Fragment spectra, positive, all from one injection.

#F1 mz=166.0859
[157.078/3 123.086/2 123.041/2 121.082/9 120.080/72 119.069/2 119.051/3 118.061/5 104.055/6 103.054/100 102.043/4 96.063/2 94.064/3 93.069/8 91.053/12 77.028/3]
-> [M+H]+ of C9H11NO2, probably Phenylalanine, NC(Cc1ccccc1)C(=O)O. A better scan would help confirm this. Estimated probability 0.90. It comes off at 0.6 min.
Peak formulas, by exact mass: 120.080 C8H10N+ phenylalanine immonium; 103.054 C8H7+ loss of CH5NO2; 93.069 C7H9+ (*Cc1ccccc1); 91.053 C7H7+ benzyl/tropylium
Candidates for C9H11NO2 [M+H]+, with the chance of each: Phenylalanine, NC(Cc1ccccc1)C(=O)O, p=0.90; other, p=0.10

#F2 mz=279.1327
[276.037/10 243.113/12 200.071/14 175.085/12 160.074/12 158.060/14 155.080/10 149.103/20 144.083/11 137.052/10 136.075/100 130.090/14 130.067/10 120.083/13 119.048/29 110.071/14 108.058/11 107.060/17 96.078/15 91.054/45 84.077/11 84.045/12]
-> Likely formula C14H18N2O4 ([M+H]+, ion C14H19N2O4+). A better scan would help confirm this. Estimated probability 0.85. It comes off at 1.0 min.
Peak formulas, by exact mass: 158.060 C10H8NO+; 155.080 C7H11N2O2+; 136.075 C8H10NO+; 119.048 C8H7O+; 107.060 C6H7N2+; 91.054 C7H7+

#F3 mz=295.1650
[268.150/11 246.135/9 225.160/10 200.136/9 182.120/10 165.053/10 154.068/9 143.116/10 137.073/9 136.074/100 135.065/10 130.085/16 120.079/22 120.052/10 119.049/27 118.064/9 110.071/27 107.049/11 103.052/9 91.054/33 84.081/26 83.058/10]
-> Likely formula C15H22N2O4 ([M+H]+, ion C15H23N2O4+). Estimated probability 0.82. It comes off at 1.8 min.
Peak formulas, by exact mass: 225.160 C12H21N2O2+ loss of C3H2O2; 143.116 C7H15N2O+; 136.074 C8H10NO+; 135.065 C5H11O4+; 130.085 C6H12NO2+; 119.049 C8H7O+; 118.064 C8H8N+; 107.049 C7H7O+; 91.054 C7H7+; 84.081 C5H10N+

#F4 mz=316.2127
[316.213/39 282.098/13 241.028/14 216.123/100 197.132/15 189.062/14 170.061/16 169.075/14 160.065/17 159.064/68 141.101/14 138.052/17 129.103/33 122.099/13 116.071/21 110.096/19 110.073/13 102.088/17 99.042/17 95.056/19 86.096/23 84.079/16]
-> Tentative composition C16H30NO5+. A better scan would help confirm this. It comes off at 1.7 min.

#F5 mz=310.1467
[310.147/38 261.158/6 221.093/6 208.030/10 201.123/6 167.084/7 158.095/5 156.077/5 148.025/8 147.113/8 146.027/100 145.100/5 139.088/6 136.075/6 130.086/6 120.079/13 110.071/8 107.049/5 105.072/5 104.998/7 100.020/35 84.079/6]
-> Tentative composition C16H24NO3S+. Estimated probability 0.54. It comes off at 1.7 min.
Peak formulas, by exact mass: 310.147 C16H24NO3S+ precursor; 167.084 C13H11+; 158.095 C11H12N+; 146.027 C5H8NO2S+; 145.100 C11H13+; 136.075 C8H10NO+; 130.086 C6H12NO2+; 107.049 C7H7O+; 105.072 C5H13S+
Candidates for C16H23NO3S [M+H]+, with the chance of each: CCC(C)(C)c1ccc(OCC2NC(C(=O)O)CS2)cc1, p=0.34; other, p=0.66

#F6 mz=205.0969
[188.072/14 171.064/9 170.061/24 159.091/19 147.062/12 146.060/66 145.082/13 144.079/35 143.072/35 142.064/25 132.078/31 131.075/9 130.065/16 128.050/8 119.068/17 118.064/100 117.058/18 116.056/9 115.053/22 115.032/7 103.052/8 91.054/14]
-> Likely formula C11H12N2O2 ([M+H]+, ion C11H13N2O2+). A better scan would help confirm this. Estimated probability 0.92. It comes off at 1.2 min.
Peak formulas, by exact mass: 159.091 C10H11N2+ loss of CH2O2; 146.060 C9H8NO+ loss of C2H5NO; 143.072 C10H9N+•; 142.064 C10H8N+ loss of CH5NO2; 130.065 C9H8N+ loss of C2H5NO2; 118.064 C8H8N+ loss of C3H5NO2; 115.053 C9H7+ loss of C2H6N2O2; 91.054 C7H7+
Candidates for C11H12N2O2 [M+H]+, with the chance of each: Tryptophan, NC(Cc1c[nH]c2ccccc12)C(=O)O, p=0.30; other, p=0.70

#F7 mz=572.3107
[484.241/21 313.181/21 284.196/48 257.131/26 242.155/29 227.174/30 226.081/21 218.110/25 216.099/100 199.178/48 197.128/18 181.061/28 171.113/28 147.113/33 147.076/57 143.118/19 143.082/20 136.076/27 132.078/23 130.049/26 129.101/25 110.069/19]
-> Tentative composition C25H43N6O9+. The selected precursor is its M+1 isotope peak. Estimated probability 0.61. It comes off at 1.7 min.

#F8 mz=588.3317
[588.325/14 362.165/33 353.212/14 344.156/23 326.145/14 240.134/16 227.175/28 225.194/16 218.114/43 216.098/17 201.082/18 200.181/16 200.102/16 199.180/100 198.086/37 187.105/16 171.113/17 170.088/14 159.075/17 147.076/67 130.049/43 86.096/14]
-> Tentative composition C25H46N7O9+. A better scan would help confirm this. Estimated probability 0.64. It comes off at 1.6 min.
Peak formulas, by exact mass: 362.165 C13H24N5O7+; 353.212 C12H29N6O6+; 344.156 C13H22N5O6+; 326.145 C13H20N5O5+; 240.134 C11H18N3O3+; 227.175 C12H23N2O2+; 225.194 C13H25N2O+; 218.114 C9H12N7+; 200.102 C8H14N3O3+; 199.180 C11H23N2O+; 198.086 C8H12N3O3+; 159.075 C6H11N2O3+; 147.076 C5H11N2O3+; 130.049 C5H8NO3+; 86.096 C5H12N+

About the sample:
Organism: Mus musculus
Mass spectrometer: impact
Material: feces
Genotype: ApoE knockout
Project: ApoE-Knockout Mice Hypoxia Antibiotics
Tags: Fecal, Mouse, Hypoxia
